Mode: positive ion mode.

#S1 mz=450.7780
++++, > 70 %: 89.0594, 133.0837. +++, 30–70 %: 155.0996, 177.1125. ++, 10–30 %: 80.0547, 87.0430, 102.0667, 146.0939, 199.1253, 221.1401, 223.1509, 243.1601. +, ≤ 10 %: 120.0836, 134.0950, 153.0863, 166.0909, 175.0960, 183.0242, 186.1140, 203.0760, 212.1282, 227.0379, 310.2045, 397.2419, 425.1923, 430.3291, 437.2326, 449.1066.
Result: Small ions: 89.0594 C4H9O2+, 87.0430 C4H7O2+. Often a marker: 89.0594 (polyethylene glycol unit); isomers are possible. Elutes at 3.5 min.

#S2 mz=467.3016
++++, > 70 %: 89.0592, 133.0861. +++, 30–70 %: 166.0926, 232.1302. ++, 10–30 %: 102.0672, 122.0641, 175.0937, 177.1124, 188.1021, 189.0411, 221.1356, 233.0682, 298.1601, 314.1730 [C16H26O6+•], 321.1163, 327.2008, 437.2798, 447.2335, 448.2554, 450.7863, 458.7854, 461.7622, 465.2415. +, ≤ 10 %: 87.0430 [C4H7O2+], 222.1450, 233.9355, 309.1855, 459.3101.
Result: Tentative composition C26H43O7+. This scan alone may not settle the call. Elutes at 3.5 min.

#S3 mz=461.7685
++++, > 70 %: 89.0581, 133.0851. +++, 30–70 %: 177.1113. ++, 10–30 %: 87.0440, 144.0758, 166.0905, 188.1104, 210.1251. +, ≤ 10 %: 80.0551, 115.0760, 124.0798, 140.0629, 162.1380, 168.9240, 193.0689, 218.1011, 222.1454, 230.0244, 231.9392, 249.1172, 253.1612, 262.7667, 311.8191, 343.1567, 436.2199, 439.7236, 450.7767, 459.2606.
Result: Small ions: 144.0758 C5H10N3O2+, 115.0760 C6H11O2+, 87.0440 C4H7O2+. Elutes at 3.5 min.

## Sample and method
Organism or sample type: Homo sapiens
Instrument: maXis
Study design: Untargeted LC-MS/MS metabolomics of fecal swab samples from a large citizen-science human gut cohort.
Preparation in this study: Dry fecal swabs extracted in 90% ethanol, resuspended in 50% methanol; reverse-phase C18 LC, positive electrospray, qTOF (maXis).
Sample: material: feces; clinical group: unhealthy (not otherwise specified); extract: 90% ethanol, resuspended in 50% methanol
Project: AmericanGut3K dataset
MassIVE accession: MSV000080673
